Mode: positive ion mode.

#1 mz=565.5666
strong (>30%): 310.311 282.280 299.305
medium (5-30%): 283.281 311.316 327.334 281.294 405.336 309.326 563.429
Tentative composition C36H73N2O2+. tR 10.5 min.
Structure candidates for C36H72N2O2 [M+H]+, most likely first: N-[2-(hexadecanoylamino)ethyl]octadecanamide, CCCCCCCCCCCCCCCCCC(=O)NCCNC(=O)CCCCCCCCCCCCCCC 20%; N-[4-(hexadecanoylamino)butyl]hexadecanamide, CCCCCCCCCCCCCCCC(=O)NCCCCNC(=O)CCCCCCCCCCCCCCC 8%; other 72%
Peak assignments: 327.334 C20H43N2O+; 310.311 C20H40NO+; 309.326 C20H41N2+; 299.305 C18H39N2O+; 282.280 C18H36NO+; 281.294 C18H37N2+

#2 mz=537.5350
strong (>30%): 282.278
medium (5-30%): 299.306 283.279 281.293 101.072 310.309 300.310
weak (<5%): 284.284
Tentatively N-[2-(hexadecanoylamino)ethyl]hexadecanamide, CCCCCCCCCCCCCCCC(=O)NCCNC(=O)CCCCCCCCCCCCCCC or a related isomer (C34H68N2O2, [M+H]+). Likely class: Fatty Acyls. tR 10.5 min.
Structure candidates for C34H68N2O2 [M+H]+, most likely first: N-[2-(hexadecanoylamino)ethyl]hexadecanamide, CCCCCCCCCCCCCCCC(=O)NCCNC(=O)CCCCCCCCCCCCCCC 63%; other 37%
Peak assignments: 310.309 C20H40NO+; 299.306 C18H39N2O+; 282.278 C18H36NO+; 281.293 C18H37N2+; 101.072 C4H9N2O+

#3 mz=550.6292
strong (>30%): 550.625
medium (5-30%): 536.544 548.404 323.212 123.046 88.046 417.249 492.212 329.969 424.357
Tentative composition C38H80N+. This scan alone may not settle the call. Some main peaks are unassigned, so the spectrum may be mixed. tR 10.9 min.

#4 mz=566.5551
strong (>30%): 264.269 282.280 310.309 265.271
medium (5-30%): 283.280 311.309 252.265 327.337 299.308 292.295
Likely the lipid Cer 36:1;O2 (C36H71NO3, [M+H]+). This scan alone may not settle the call. tR 11.0 min.
Peak assignments: 310.309 C20H40NO+; 282.280 C18H36NO+; 264.269 C18H34N+

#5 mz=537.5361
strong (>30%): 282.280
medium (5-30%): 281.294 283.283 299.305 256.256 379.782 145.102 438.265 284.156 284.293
Ion C34H69N2O2+, likely [M+H]+ of C34H68N2O2; structure open. This scan alone may not settle the call. tR 11.0 min.
Structure candidates for C34H68N2O2 [M+H]+, most likely first: N-[2-(hexadecanoylamino)ethyl]hexadecanamide, CCCCCCCCCCCCCCCC(=O)NCCNC(=O)CCCCCCCCCCCCCCC 24%; 2-hexyl-N-[2-(2-hexyldecanoylamino)ethyl]decanamide, CCCCCCCCC(CCCCCC)C(=O)NCCNC(=O)C(CCCCCC)CCCCCCCC 3%; other 73%
Peak assignments: 299.305 C18H39N2O+; 284.293 C18H38NO+; 282.280 C18H36NO+; 281.294 C18H37N2+; 145.102 C11H13+

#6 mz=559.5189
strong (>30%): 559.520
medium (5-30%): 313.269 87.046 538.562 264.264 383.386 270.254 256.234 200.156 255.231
Ion formula C34H68N2NaO2+; adduct and structure open. Another ion of the same compound would help confirm this. tR 11.1 min.

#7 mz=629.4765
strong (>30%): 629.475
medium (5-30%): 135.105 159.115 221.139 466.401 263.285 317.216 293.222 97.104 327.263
Tentative composition C37H66NaO6+. Another ion of the same compound would help confirm this. tR 11.2 min.

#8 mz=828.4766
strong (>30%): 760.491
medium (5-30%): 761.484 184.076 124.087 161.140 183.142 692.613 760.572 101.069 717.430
By mass alone: 161.140 C6H17N4O+, 101.069 C4H9N2O+. tR 11.5 min.

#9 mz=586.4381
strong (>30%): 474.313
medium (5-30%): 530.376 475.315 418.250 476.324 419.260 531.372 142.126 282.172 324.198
Tentative composition C38H56N3O2+. This scan alone may not settle the call. tR 11.8 min.
Peak assignments: 530.376 C34H48N3O2+ (loss of C4H8); 476.324 C30H42N3O2+; 474.313 C30H40N3O2+; 418.250 C26H32N3O2+

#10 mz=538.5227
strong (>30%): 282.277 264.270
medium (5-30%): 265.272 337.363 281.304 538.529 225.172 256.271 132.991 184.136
Ion formula C34H68NO3+; adduct and structure open. This scan alone may not settle the call. Some main peaks are unassigned, so the spectrum may be mixed. tR 12.6 min.

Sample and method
Source given for the study: Homo sapiens
MS platform: maXis
Preparation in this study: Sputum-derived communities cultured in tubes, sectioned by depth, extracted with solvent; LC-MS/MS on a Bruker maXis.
Material: sputum culture section
Treatment: untreated
Study: 3D WinCF Tubes
Keywords: cystic fibrosis
